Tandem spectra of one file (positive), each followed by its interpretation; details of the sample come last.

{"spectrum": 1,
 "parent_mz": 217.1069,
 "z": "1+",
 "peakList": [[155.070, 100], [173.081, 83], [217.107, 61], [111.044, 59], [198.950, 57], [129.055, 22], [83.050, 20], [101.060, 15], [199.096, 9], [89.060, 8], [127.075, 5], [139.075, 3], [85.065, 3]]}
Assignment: Ion formula probably C10H17O5+. Estimated probability 0.59. It comes off at 269 s.
Fragment ions: m/z 83.050 C5H7O+ (loss of C5H10O4); m/z 89.060 C4H9O2+ (loss of C6H8O3); m/z 101.060 C5H9O2+ (loss of C5H8O3); m/z 111.044 C6H7O2+ (loss of C4H10O3); m/z 127.075 C7H11O2+ (loss of C3H6O3); m/z 129.055 C6H9O3+ (loss of C4H8O2); m/z 155.070 C8H11O3+ (loss of C2H6O2); m/z 173.081 C8H13O4+ (loss of C2H4O); m/z 199.096 C10H15O4+ (loss of H2O); m/z 217.107 C10H17O5+ (precursor)

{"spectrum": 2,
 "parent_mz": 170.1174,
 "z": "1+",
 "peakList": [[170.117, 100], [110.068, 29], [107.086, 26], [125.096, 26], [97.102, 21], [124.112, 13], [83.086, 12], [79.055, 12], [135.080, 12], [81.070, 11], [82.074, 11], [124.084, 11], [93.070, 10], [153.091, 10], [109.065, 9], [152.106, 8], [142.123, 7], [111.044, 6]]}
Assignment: Composition C9H16NO2+; not identified further. Estimated probability 1.00. It comes off at 244 s.
Fragment ions: m/z 79.055 C6H7+ (loss of C3H9NO2); m/z 81.070 C6H9+ (loss of C3H7NO2); m/z 83.086 C6H11+ (loss of C3H5NO2); m/z 93.070 C7H9+ (loss of C2H7NO2); m/z 97.102 C7H13+ (loss of C2H3NO2); m/z 107.086 C8H11+ (loss of CH5NO2); m/z 109.065 C7H9O+ (loss of C2H7NO); m/z 111.044 C6H7O2+ (loss of C3H9N); m/z 124.112 C8H14N+ (loss of CH2O2); m/z 125.096 C8H13O+ (loss of CH3NO); m/z 135.080 C9H11O+ (loss of H2O + NH3); m/z 142.123 C8H16NO+ (loss of CO); m/z 152.106 C9H14NO+ (loss of H2O); m/z 153.091 C9H13O2+ (loss of NH3); m/z 170.117 C9H16NO2+ (precursor)
Candidates for C9H17NO3 [M+H-H2O]+, with the chance of each: 0.10 9-amino-9-oxononanoic acid, NC(=O)CCCCCCCC(=O)O; 0.90 something else

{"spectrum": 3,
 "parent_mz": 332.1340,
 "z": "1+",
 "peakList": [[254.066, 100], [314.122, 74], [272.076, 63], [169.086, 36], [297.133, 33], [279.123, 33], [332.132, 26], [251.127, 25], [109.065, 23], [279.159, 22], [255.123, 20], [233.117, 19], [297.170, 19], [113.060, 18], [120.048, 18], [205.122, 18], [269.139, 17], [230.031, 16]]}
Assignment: Small ions: 113.060 C6H9O2+, 109.065 C7H9O+. It comes off at 305 s.

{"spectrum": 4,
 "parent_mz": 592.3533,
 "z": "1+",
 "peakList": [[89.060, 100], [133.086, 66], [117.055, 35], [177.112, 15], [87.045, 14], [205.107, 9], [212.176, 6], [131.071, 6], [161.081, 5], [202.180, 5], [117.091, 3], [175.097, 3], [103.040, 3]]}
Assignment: Likely formula C25H50O14 ([M+NH4]+, ion C25H54NO14+). Estimated probability 0.84. It comes off at 304 s.
Fragment ions: m/z 87.045 C4H7O2+; m/z 89.060 C4H9O2+; m/z 117.055 C5H9O3+; m/z 131.071 C6H11O3+; m/z 133.086 C6H13O3+; m/z 161.081 C7H13O4+; m/z 177.112 C8H17O4+; m/z 202.180 C11H24NO2+; m/z 205.107 C9H17O5+
Candidates for C25H50O14 [M+NH4]+, with the chance of each: 0.13 O=C(O)CCOCCOCCOCCOCCOCCOCCOCCOCCOCCOCCOCCO; 0.12 O=COCCOCCOCCOCCOCCOCCOCCOCCOCCOCCOCCOCCO (in silico); 0.09 COC(=O)COCCOCCOCCOCCOCCOCCOCCOCCOCCOCCOCCO; 0.66 something else

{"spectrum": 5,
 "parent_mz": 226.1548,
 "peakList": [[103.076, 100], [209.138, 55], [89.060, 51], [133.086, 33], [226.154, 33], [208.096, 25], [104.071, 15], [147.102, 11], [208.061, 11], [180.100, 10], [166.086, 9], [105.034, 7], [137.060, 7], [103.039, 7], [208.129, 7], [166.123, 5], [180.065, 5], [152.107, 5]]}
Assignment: Ion formula probably C11H20N3O2+. Estimated probability 0.69. It comes off at 166 s.
Fragment ions: m/z 103.076 C5H11O2+ (loss of C6H9N3); m/z 104.071 C4H10NO2+ (loss of C7H10N2); m/z 105.034 C7H5O+ (loss of C4H15N3O); m/z 137.060 C8H9O2+ (loss of C3H11N3); m/z 152.107 C9H14NO+ (loss of C2H6N2O); m/z 166.086 C9H12NO2+ (loss of C2H8N2); m/z 166.123 C10H16NO+ (loss of CH4N2O); m/z 226.154 C11H20N3O2+ (precursor)

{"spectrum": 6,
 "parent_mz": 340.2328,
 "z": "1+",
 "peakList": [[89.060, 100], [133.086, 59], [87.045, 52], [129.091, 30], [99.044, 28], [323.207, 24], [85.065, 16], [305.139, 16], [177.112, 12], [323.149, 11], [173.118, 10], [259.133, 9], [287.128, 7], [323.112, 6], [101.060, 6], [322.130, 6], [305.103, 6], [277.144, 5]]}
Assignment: Tentatively C=CCOCCOCCOCCOCCOCCOCCO or a related isomer (C15H30O7, [M+NH4]+). Estimated probability 0.51. It comes off at 287 s.
Fragment ions: m/z 85.065 C5H9O+; m/z 87.045 C4H7O2+; m/z 89.060 C4H9O2+; m/z 99.044 C5H7O2+; m/z 101.060 C5H9O2+; m/z 129.091 C7H13O2+; m/z 133.086 C6H13O3+; m/z 173.118 C9H17O3+ (loss of C6H17NO4); m/z 177.112 C8H17O4+ (loss of C7H17NO3); m/z 323.207 C15H31O7+ (loss of NH3)
Candidates for C15H30O7 [M+NH4]+, with the chance of each: 0.43 C=CCOCCOCCOCCOCCOCCOCCO; 0.04 C=C(C)OCCOCCOCCOCCOCCOCCO; 0.53 something else

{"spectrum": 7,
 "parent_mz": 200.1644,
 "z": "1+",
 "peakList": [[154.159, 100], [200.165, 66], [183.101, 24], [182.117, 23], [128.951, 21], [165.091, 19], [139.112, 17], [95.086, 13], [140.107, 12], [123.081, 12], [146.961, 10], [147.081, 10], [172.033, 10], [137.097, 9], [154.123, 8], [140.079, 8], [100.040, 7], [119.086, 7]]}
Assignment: Likely formula C11H21NO2 ([M+H]+, ion C11H22NO2+). Estimated probability 0.77. It comes off at 275 s.
Fragment ions: m/z 95.086 C7H11+ (loss of C4H11NO2); m/z 100.040 C4H6NO2+ (loss of C7H16); m/z 119.086 C9H11+ (loss of C2H11NO2); m/z 123.081 C8H11O+ (loss of C3H11NO); m/z 137.097 C9H13O+ (loss of C2H9NO); m/z 139.112 C9H15O+ (loss of C2H7NO); m/z 140.107 C8H14NO+ (loss of C3H8O); m/z 154.123 C9H16NO+ (loss of C2H6O); m/z 154.159 C10H20N+ (loss of CH2O2); m/z 200.165 C11H22NO2+ (precursor)

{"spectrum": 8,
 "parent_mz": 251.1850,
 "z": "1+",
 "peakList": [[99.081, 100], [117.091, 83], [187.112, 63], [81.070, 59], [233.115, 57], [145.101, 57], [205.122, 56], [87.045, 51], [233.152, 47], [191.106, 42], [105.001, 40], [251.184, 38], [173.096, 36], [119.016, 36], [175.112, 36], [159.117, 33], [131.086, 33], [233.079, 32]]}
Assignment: Ion formula probably C12H27O5+. It comes off at 283 s.

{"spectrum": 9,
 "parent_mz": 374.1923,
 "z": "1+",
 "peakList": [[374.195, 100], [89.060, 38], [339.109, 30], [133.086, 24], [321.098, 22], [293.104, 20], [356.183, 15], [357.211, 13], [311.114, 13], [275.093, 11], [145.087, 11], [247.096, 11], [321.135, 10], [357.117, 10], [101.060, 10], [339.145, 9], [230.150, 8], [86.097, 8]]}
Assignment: Neutral losses: H2O to 356.183. Small ions: 145.087 C7H13O3+, 133.086 C6H13O3+, 101.060 C5H9O2+, 89.060 C4H9O2+, 86.097 C5H12N+. Commonly read as 133.086 (polyethylene glycol unit), 89.060 (polyethylene glycol unit), 86.097 (leucine or isoleucine immonium), though other structures fit. It comes off at 182 s.

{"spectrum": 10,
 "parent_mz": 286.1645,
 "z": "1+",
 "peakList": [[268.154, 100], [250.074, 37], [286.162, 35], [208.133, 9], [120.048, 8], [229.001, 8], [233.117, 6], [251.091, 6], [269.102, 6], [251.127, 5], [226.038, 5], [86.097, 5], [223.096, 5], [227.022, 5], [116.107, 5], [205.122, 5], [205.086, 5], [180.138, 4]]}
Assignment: Ion formula probably C14H24NO5+. Estimated probability 0.90. It comes off at 222 s.
Fragment ions: m/z 86.097 C5H12N+; m/z 116.107 C6H14NO+ (loss of C8H10O4); m/z 180.138 C11H18NO+ (loss of C3H6O4); m/z 205.086 C12H13O3+ (loss of C2H11NO2); m/z 205.122 C13H17O2+ (loss of CH7NO3); m/z 208.133 C12H18NO2+ (loss of C2H6O3); m/z 233.117 C14H17O3+ (loss of 2 H2O + NH3); m/z 251.127 C14H19O4+ (loss of H2O + NH3); m/z 268.154 C14H22NO4+ (loss of H2O); m/z 286.162 C14H24NO5+ (precursor)

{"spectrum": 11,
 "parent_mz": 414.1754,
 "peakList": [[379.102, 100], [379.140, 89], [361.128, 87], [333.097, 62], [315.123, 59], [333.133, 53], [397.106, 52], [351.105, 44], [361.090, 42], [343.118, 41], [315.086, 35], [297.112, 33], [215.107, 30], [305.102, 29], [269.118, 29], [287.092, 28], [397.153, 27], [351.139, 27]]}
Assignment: Likely formula C19H24O9 ([M+NH4]+, ion C19H28NO9+). Estimated probability 0.98. It comes off at 190 s.
Fragment ions: m/z 215.107 C14H15O2+ (loss of C5H13NO7); m/z 269.118 C17H17O3+ (loss of C2H11NO6); m/z 287.092 C16H15O5+ (loss of C3H13NO4); m/z 297.112 C18H17O4+ (loss of CH11NO5); m/z 305.102 C16H17O6+ (loss of C3H11NO3); m/z 315.086 C17H15O6+ (loss of C2H13NO3); m/z 315.123 C18H19O5+ (loss of CH9NO4); m/z 333.097 C17H17O7+ (loss of C2H11NO2); m/z 333.133 C18H21O6+ (loss of CH7NO3); m/z 343.118 C19H19O6+ (loss of H9NO3); m/z 361.128 C19H21O7+ (loss of 2 H2O + NH3); m/z 379.140 C19H23O8+ (loss of H2O + NH3)

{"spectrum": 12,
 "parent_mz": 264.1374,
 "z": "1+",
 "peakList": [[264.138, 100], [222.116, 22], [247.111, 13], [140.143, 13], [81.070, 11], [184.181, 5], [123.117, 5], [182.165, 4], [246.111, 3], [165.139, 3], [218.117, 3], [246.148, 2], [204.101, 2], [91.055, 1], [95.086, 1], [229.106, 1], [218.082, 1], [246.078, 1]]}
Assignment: Neutral losses: NH3 to 247.111, SO3 to 184.181. Candidate ion formulas, none certain: C10H22N3O3S+ (score 0.71, explains 75%). If right, neutral C10H21N3O3S, [M+H]+. Under C10H22N3O3S+: main product ions: 247.111 C10H19N2O3S+, 222.116 C9H20NO3S+, 184.181 C10H22N3+, 182.165 C10H20N3+, 165.139 C10H17N2+, 140.143 C9H18N+, 123.117 C9H15+, 95.086 C7H11+, 91.055 C7H7+, 81.070 C6H9+. It comes off at 284 s.

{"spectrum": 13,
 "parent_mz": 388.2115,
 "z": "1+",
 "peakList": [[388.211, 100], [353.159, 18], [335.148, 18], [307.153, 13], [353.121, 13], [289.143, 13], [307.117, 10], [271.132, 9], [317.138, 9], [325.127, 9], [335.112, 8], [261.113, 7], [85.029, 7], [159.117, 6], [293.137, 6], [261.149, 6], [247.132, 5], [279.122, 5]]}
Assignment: Ion formula probably C22H30NO5+. Estimated probability 0.60. It comes off at 302 s.
Fragment ions: m/z 85.029 C4H5O2+; m/z 159.117 C12H15+; m/z 261.113 C15H17O4+ (loss of C7H13NO); m/z 261.149 C16H21O3+ (loss of C6H9NO2); m/z 317.138 C18H21O5+ (loss of C4H9N); m/z 388.211 C22H30NO5+ (precursor)

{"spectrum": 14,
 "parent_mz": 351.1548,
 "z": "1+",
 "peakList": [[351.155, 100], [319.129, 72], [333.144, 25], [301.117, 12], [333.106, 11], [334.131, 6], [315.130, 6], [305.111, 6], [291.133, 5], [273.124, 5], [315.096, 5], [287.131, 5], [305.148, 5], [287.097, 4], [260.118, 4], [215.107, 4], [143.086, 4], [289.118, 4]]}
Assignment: Ion formula probably C17H23N2O6+. Estimated probability 0.85. It comes off at 179 s.
Fragment ions: m/z 143.086 C11H11+; m/z 215.107 C14H15O2+ (loss of C3H8N2O4); m/z 273.124 C15H17N2O3+ (loss of C2H6O3); m/z 319.129 C16H19N2O5+ (loss of CH4O); m/z 333.144 C17H21N2O5+ (loss of H2O); m/z 351.155 C17H23N2O6+ (precursor)

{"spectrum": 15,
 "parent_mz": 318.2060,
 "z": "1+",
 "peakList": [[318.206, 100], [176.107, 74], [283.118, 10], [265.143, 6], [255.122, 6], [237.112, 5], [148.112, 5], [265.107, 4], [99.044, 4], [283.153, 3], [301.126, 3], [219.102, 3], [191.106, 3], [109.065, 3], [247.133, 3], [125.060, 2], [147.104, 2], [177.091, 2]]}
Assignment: Ion formula probably C19H28NO3+. Estimated probability 0.65. It comes off at 275 s.
Fragment ions: m/z 99.044 C5H7O2+; m/z 148.112 C10H14N+ (loss of C9H14O3); m/z 176.107 C11H14NO+ (loss of C8H14O2); m/z 318.206 C19H28NO3+ (precursor)

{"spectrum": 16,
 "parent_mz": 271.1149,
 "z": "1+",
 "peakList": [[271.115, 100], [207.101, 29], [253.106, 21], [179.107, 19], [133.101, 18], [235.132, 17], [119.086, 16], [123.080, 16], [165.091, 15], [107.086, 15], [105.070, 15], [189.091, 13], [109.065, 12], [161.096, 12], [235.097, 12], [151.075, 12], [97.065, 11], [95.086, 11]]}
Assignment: Likely formula C11H20O6 ([M+Na]+, ion C11H20NaO6+). Another ion of the same compound would help confirm this. Estimated probability 0.90. It comes off at 288 s.
Fragment ions: m/z 95.086 C7H11+ (loss of C4H9NaO6); m/z 97.065 C6H9O+ (loss of C5H11NaO5); m/z 105.070 C8H9+ (loss of C3H11NaO6); m/z 107.086 C8H11+ (loss of C3H9NaO6); m/z 109.065 C7H9O+ (loss of C4H11NaO5); m/z 119.086 C9H11+ (loss of C2H9NaO6); m/z 123.080 C8H11O+ (loss of C3H9NaO5); m/z 133.101 C10H13+ (loss of CH7NaO6); m/z 151.075 C9H11O2+ (loss of C2H9NaO4); m/z 165.091 C10H13O2+ (loss of CH7NaO4); m/z 179.107 C11H15O2+ (loss of H5NaO4); m/z 253.106 C11H18NaO5+ (loss of H2O); m/z 271.115 C11H20NaO6+ (precursor)

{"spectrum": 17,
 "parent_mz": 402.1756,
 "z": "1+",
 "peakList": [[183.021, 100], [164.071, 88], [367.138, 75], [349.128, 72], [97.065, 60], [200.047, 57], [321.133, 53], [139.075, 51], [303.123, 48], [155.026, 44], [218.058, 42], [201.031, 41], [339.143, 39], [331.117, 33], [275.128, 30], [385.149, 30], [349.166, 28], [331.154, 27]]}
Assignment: Ion formula probably C18H28NO9+. Estimated probability 0.79. It comes off at 286 s.
Fragment ions: m/z 97.065 C6H9O+; m/z 139.075 C8H11O2+; m/z 164.071 C9H10NO2+; m/z 200.047 C12H8O3+•; m/z 218.058 C12H10O4+•; m/z 275.128 C16H19O4+ (loss of C2H9NO5); m/z 303.123 C17H19O5+ (loss of CH9NO4); m/z 321.133 C17H21O6+ (loss of CH7NO3); m/z 331.117 C18H19O6+ (loss of H9NO3); m/z 349.128 C18H21O7+ (loss of 2 H2O + NH3); m/z 367.138 C18H23O8+ (loss of H2O + NH3); m/z 385.149 C18H25O9+ (loss of NH3)

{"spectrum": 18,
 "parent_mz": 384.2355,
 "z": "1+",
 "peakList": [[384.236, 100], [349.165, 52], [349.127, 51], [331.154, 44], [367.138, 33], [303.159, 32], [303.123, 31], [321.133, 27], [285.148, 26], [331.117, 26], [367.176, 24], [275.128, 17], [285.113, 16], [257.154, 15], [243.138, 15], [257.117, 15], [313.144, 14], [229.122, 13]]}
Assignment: Composition C18H35NNaO6+; not identified further. Another ion of the same compound would help confirm this. Some main peaks are unassigned, so the spectrum may be mixed. It comes off at 316 s.

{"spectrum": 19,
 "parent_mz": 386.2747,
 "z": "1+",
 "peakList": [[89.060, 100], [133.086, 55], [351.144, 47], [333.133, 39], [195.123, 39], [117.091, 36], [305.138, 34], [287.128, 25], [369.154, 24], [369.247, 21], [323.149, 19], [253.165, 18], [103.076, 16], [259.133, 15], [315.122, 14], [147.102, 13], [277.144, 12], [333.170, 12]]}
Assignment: Likely formula C17H36O8 ([M+NH4]+, ion C17H40NO8+). It comes off at 284 s.

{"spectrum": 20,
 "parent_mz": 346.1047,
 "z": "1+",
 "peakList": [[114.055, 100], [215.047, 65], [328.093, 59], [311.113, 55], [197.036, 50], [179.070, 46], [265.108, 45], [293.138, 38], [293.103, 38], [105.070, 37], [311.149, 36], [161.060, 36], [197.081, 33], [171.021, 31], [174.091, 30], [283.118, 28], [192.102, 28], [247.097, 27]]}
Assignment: Probably not a sample metabolite as such: calcium adduct ion, CaC12H22N2O7+. Estimated probability 0.62. It comes off at 264 s.

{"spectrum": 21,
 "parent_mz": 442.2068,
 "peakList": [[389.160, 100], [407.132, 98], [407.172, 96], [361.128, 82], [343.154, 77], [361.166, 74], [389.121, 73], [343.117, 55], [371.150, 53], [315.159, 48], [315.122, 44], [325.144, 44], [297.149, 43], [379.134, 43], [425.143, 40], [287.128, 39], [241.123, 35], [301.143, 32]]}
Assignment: Likely formula C21H28O9 ([M+NH4]+, ion C21H32NO9+). Estimated probability 0.90. It comes off at 290 s.
Fragment ions: m/z 241.123 C16H17O2+; m/z 297.149 C19H21O3+ (loss of C2H11NO6); m/z 301.143 C18H21O4+ (loss of C3H11NO5); m/z 315.122 C18H19O5+ (loss of C3H13NO4); m/z 315.159 C19H23O4+ (loss of C2H9NO5); m/z 325.144 C20H21O4+ (loss of CH11NO5); m/z 343.117 C19H19O6+ (loss of C2H13NO3); m/z 343.154 C20H23O5+ (loss of CH9NO4); m/z 361.128 C19H21O7+ (loss of C2H11NO2); m/z 361.166 C20H25O6+ (loss of CH7NO3); m/z 371.150 C21H23O6+ (loss of H9NO3); m/z 389.160 C21H25O7+ (loss of 2 H2O + NH3); m/z 407.172 C21H27O8+ (loss of H2O + NH3)

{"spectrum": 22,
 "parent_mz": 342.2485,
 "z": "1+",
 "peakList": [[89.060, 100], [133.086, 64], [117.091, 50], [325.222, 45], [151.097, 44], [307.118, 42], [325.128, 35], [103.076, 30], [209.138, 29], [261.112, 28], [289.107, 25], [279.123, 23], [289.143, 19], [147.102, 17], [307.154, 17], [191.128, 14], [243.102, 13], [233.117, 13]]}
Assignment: Likely formula C15H32O7 ([M+NH4]+, ion C15H36NO7+). Class: Organooxygen compounds. Estimated probability 0.89. It comes off at 270 s.
Fragment ions: m/z 89.060 C4H9O2+; m/z 103.076 C5H11O2+; m/z 117.091 C6H13O2+; m/z 133.086 C6H13O3+; m/z 147.102 C7H15O3+ (loss of C8H21NO4); m/z 151.097 C6H15O4+ (loss of C9H21NO3); m/z 209.138 C9H21O5+ (loss of C6H15NO2); m/z 325.222 C15H33O7+ (loss of NH3)

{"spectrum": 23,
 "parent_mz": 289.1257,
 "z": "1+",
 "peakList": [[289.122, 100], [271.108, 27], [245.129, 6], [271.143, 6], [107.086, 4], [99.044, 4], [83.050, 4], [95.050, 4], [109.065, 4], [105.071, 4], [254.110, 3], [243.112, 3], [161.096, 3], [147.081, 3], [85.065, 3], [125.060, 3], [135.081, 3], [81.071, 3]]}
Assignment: Small ions: 135.081 C9H11O+, 125.060 C7H9O2+, 109.065 C7H9O+, 107.086 C8H11+, 105.071 C8H9+, 99.044 C5H7O2+, 95.050 C6H7O+, 85.065 C5H9O+, 83.050 C5H7O+, 81.071 C6H9+. It comes off at 197 s.

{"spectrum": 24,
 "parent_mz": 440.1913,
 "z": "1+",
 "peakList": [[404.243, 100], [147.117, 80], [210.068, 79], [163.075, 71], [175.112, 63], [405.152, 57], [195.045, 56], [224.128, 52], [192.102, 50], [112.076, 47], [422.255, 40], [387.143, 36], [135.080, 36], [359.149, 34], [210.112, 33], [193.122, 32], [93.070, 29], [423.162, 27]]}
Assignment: Ion formula probably C21H30NO9+. Estimated probability 0.58. It comes off at 317 s.
Fragment ions: m/z 93.070 C7H9+; m/z 135.080 C9H11O+; m/z 147.117 C11H15+; m/z 163.075 C10H11O2+; m/z 175.112 C12H15O+; m/z 192.102 C11H14NO2+; m/z 193.122 C12H17O2+; m/z 195.045 C13H7O2+; m/z 210.068 C14H10O2+•; m/z 210.112 C11H16NO3+; m/z 224.128 C12H18NO3+; m/z 359.149 C20H23O6+ (loss of CH7NO3); m/z 387.143 C21H23O7+ (loss of 2 H2O + NH3)

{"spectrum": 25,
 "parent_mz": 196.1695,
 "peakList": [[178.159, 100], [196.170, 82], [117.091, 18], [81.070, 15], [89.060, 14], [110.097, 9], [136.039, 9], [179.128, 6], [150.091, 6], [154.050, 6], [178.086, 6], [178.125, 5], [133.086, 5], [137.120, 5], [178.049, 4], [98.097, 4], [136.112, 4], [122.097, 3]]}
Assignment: Likely formula C12H21NO ([M+H]+, ion C12H22NO+). Estimated probability 0.79. It comes off at 171 s.
Fragment ions: m/z 81.070 C6H9+ (loss of C6H13NO); m/z 110.097 C7H12N+ (loss of C5H10O); m/z 178.159 C12H20N+ (loss of H2O); m/z 196.170 C12H22NO+ (precursor)

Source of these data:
Source given for the study: environmental samples
MS platform: Q Exactive
Method: C18 reverse phase, Q Exactive
Extract: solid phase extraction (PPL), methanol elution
Setting: nearshore
Depth (m): 14
Material: seawater dissolved organic matter
Title: DOM samples from Aruba 2019
Tags: dissolved organic matter
Repository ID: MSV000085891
